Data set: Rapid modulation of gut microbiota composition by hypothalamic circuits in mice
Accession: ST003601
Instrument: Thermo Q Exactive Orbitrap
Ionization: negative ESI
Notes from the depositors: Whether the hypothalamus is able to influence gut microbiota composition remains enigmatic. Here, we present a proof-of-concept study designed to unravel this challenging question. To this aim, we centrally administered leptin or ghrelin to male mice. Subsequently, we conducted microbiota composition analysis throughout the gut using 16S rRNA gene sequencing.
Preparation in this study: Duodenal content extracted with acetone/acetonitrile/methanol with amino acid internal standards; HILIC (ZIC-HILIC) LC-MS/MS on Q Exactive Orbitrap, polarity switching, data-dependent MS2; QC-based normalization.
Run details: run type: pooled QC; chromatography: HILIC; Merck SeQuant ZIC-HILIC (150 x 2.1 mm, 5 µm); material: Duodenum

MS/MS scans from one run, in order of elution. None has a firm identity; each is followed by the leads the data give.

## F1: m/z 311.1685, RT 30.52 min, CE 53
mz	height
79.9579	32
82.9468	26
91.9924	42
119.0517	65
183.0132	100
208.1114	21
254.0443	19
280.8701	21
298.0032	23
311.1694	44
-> Composition C17H27O3S-; not identified further. A better scan would help confirm this.

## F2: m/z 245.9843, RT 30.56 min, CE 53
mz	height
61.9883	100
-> Tentative formulas, best first: C4H9NO7PS- 0.20.

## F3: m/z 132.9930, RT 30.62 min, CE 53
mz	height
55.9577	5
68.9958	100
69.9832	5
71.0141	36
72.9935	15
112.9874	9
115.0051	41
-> By mass alone: 71.0141 C3H3O2-. The spectrum may be mixed.

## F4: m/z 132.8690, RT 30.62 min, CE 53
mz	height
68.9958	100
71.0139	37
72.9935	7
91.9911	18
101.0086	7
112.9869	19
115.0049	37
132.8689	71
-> Unknown. The spectrum may be mixed.

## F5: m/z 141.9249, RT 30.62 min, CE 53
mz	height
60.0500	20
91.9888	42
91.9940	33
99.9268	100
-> Reads as inorganic or metal-containing ion. A better scan would help confirm this. (p = 0.78)

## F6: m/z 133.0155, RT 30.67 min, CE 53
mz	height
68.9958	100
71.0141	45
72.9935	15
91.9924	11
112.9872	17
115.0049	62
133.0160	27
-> Ion formula probably C5HN4O-. A better scan would help confirm this. Some main peaks are unassigned, so the spectrum may be mixed. The spectrum may be mixed.

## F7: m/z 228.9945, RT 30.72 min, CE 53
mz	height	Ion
68.9959	100	CF3- (loss of C3H3F3O4)
112.9871	33
182.9895	9	C3HF6O2- (loss of CH2O2)
-> Composition C4H3F6O4-; not identified further. Class: Organooxygen compounds. (p = 0.99)

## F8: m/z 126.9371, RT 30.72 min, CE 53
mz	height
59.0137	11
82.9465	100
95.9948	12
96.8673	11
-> Reads as inorganic or metal-containing ion. (p = 0.65)
